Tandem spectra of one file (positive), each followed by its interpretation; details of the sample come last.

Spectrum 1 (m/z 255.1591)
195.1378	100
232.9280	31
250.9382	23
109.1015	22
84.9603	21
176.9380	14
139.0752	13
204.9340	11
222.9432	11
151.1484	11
C14H23O4+; most likely C14H22O4 as [M+H]+. No structure assigned. (p = 0.89). Observed at 4.7 min.
Assigned peaks: 195.1378: C12H19O2+ (C2H4O2 lost); 151.1484: C11H19+ (C3H4O4 lost); 139.0752: C8H11O2+ (C6H12O2 lost); 109.1015: C8H13+ (C6H10O4 lost)

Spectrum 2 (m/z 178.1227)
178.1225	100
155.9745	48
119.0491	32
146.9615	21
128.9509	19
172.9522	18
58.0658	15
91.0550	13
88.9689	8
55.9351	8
The ion is C11H16NO+. Observed at 4.8 min.

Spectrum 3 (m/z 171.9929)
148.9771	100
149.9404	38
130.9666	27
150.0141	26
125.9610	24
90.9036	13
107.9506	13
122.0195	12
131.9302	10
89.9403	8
Likely inorganic or metal-containing ion. (p = 0.80). Observed at 4.8 min.

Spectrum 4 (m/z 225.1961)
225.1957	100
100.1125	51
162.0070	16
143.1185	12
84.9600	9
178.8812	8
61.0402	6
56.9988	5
[M+H]+ of C13H24N2O, probably Dicyclohexylurea, O=C(NC1CCCCC1)NC1CCCCC1. Likely class: Organic carbonic acids and derivatives. (p = 0.88). Observed at 4.8 min.
Assigned peaks: 225.1957: C13H25N2O+ precursor; 143.1185: C7H15N2O+ (C6H10 lost); 100.1125: C6H14N+ (C7H11NO lost)
Structure candidates for C13H24N2O [M+H]+, most likely first: 0.88 Dicyclohexylurea, O=C(NC1CCCCC1)NC1CCCCC1; 0.12 none of these

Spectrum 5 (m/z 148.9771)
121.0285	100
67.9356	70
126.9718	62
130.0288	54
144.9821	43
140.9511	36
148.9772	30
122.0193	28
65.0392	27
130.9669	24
Likely inorganic or metal-containing ion. A better scan would help confirm this. (p = 0.78). Observed at 5.0 min.

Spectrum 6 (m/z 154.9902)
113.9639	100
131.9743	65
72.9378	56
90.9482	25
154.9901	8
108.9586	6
Likely inorganic or metal-containing ion. (p = 0.80). Observed at 5.0 min.

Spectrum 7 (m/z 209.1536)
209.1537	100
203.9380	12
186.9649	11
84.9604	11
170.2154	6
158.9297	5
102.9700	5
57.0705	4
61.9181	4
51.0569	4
Ion formula probably C13H21O2+. A better scan would help confirm this. Observed at 5.1 min.

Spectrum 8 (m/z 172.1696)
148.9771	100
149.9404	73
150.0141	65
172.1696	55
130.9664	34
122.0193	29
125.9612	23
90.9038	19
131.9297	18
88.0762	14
C10H22NO+; most likely C10H21NO as [M+H]+. No structure assigned. Much of the strong signal is not assigned to this ion. Observed at 5.1 min.

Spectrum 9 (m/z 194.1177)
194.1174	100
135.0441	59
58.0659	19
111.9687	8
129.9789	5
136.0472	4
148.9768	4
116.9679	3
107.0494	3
The ion is C11H16NO2+. A better scan would help confirm this. (p = 0.97). Observed at 5.1 min.
Assigned peaks: 194.1174: C11H16NO2+ precursor; 135.0441: C8H7O2+ (C3H9N lost); 107.0494: C7H7O+ (C4H9NO lost); 58.0659: C3H8N+ (C8H8O2 lost)
Structure candidates for C11H16NO2 [M]+, most likely first: 0.47 (4-carboxyphenyl)methyl-trimethylazanium, C[N+](C)(C)Cc1ccc(C(=O)O)cc1; 0.53 none of these

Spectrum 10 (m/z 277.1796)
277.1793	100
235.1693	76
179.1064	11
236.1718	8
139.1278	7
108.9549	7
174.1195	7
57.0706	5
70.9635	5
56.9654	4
C17H25O3+; most likely C17H24O3 as [M+H]+. No structure assigned. A better scan would help confirm this. (p = 0.76). Observed at 5.1 min.
Assigned peaks: 277.1793: C17H25O3+ precursor; 235.1693: C15H23O2+ (C2H2O lost); 179.1064: C11H15O2+ (C6H10O lost); 57.0706: C4H9+
Structure candidates for C17H24O3 [M+H]+, most likely first: 0.34 (2,6-ditert-butyl-4-formylphenyl) acetate, CC(=O)Oc1c(C(C)(C)C)cc(C=O)cc1C(C)(C)C; 0.05 (2,4-ditert-butyl-6-formylphenyl) acetate, CC(=O)Oc1c(C=O)cc(C(C)(C)C)cc1C(C)(C)C; 0.03 (3,6-ditert-butyl-2-formylphenyl) acetate, CC(=O)Oc1c(C(C)(C)C)ccc(C(C)(C)C)c1C=O; 0.03 CC(=O)OC=C1C=C(C(C)(C)C)C(=O)C(C(C)(C)C)=C1; 0.55 none of these

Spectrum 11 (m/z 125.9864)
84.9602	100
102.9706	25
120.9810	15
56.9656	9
Probably not a sample metabolite as such: calcium adduct ion, CaC3H4NO2+. (p = 0.65). Observed at 5.1 min.

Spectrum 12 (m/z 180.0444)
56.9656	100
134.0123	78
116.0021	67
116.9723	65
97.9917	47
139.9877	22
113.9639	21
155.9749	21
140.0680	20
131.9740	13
Probably not a sample metabolite as such: calcium adduct ion, CaC6H10N3O+. (p = 0.52). Observed at 5.1 min.

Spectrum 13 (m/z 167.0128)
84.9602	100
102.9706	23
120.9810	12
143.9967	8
Likely inorganic or metal-containing ion. (p = 0.80). Observed at 5.2 min.

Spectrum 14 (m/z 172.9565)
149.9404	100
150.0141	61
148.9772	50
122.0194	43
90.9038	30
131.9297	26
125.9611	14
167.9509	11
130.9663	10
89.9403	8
Likely inorganic or metal-containing ion. (p = 0.80). Observed at 5.2 min.

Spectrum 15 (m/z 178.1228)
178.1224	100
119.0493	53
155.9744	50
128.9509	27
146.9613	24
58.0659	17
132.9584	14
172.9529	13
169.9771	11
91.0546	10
The ion is C11H16NO+. Observed at 5.4 min.

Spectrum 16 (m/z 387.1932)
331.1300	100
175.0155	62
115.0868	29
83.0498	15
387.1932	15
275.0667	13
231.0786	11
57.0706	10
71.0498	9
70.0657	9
Ion formula probably C21H27N2O5+. (p = 0.75). Observed at 5.5 min.
Assigned peaks: 387.1932: C21H27N2O5+ precursor; 331.1300: C17H19N2O5+ (C4H8 lost); 275.0667: C13H11N2O5+ (C8H16 lost); 115.0868: C5H11N2O+; 83.0498: C5H7O+; 71.0498: C4H7O+; 70.0657: C4H8N+; 57.0706: C4H9+

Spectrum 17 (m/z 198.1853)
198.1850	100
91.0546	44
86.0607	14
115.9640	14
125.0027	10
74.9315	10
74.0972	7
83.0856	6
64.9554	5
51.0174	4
C12H24NO+; most likely C12H23NO as [M+H]+. No structure assigned. (p = 0.71). Observed at 5.5 min.
Assigned peaks: 198.1850: C12H24NO+ precursor; 91.0546: C7H7+ (C5H17NO lost); 86.0607: C4H8NO+ (C8H16 lost); 83.0856: C6H11+ (C6H13NO lost); 74.0972: C4H12N+ (C8H12O lost)

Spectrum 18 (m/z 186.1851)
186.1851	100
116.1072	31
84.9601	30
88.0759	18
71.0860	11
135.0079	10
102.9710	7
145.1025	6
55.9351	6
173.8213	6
The ion is C11H24NO+. A better scan would help confirm this. Observed at 5.5 min.

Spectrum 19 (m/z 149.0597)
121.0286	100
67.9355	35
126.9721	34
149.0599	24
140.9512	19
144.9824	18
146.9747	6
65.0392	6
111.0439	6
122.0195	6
Ion formula probably C9H9O2+. Observed at 5.6 min.

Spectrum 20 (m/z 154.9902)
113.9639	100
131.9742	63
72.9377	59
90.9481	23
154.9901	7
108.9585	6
Likely inorganic or metal-containing ion. (p = 0.80). Observed at 5.6 min.

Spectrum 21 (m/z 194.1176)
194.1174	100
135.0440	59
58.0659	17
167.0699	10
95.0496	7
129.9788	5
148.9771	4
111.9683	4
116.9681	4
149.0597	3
[M]+ of C11H16NO2; best candidate, uncertain: (4-carboxyphenyl)methyl-trimethylazanium, C[N+](C)(C)Cc1ccc(C(=O)O)cc1. (p = 0.55). Observed at 5.6 min.
Assigned peaks: 194.1174: C11H16NO2+ precursor; 149.0597: C9H9O2+ (C2H7N lost); 135.0440: C8H7O2+ (C3H9N lost); 95.0496: C6H7O+ (C5H9NO lost); 58.0659: C3H8N+ (C8H8O2 lost)
Structure candidates for C11H16NO2 [M]+, most likely first: 0.55 (4-carboxyphenyl)methyl-trimethylazanium, C[N+](C)(C)Cc1ccc(C(=O)O)cc1; 0.06 (3-carboxyphenyl)methyl-trimethylazanium, C[N+](C)(C)Cc1cccc(C(=O)O)c1; 0.39 none of these

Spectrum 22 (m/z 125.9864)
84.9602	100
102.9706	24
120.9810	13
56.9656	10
Probably not a sample metabolite as such: calcium adduct ion, CaC3H4NO2+. (p = 0.65). Observed at 5.6 min.

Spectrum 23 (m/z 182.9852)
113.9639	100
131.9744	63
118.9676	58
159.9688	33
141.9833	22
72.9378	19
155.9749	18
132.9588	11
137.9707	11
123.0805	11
Likely inorganic or metal-containing ion. (p = 0.80). Observed at 5.6 min.

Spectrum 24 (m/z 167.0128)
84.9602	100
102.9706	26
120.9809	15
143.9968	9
Likely inorganic or metal-containing ion. (p = 0.80). Observed at 5.7 min.

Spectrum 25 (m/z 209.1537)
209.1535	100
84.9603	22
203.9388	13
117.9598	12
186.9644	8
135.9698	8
Ion formula probably C13H21O2+. Observed at 5.7 min.

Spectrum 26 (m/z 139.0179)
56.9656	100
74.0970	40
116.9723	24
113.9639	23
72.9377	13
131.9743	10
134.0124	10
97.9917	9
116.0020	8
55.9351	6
Likely inorganic or metal-containing ion. (p = 0.80). Observed at 5.7 min.

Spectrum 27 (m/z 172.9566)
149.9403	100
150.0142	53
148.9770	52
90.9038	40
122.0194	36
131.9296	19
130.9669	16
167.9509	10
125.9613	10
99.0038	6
Likely inorganic or metal-containing ion. (p = 0.80). Observed at 5.7 min.

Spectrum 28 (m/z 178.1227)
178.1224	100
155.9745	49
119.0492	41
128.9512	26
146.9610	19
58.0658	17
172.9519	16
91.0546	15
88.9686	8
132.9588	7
The ion is C11H16NO+. Observed at 5.9 min.

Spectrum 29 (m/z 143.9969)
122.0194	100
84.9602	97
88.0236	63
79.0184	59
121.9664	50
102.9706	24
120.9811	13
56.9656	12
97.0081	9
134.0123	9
Formula: undetermined. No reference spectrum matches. Observed at 5.9 min.

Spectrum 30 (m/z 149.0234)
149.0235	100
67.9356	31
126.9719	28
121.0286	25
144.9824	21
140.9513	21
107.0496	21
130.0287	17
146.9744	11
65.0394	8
The ion is C8H5O3+. A better scan would help confirm this. Observed at 5.9 min.

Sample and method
MS platform: Q Exactive
Sample: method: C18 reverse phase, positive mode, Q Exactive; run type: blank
Data set: ONR Primary - Stool and Plasma
MassIVE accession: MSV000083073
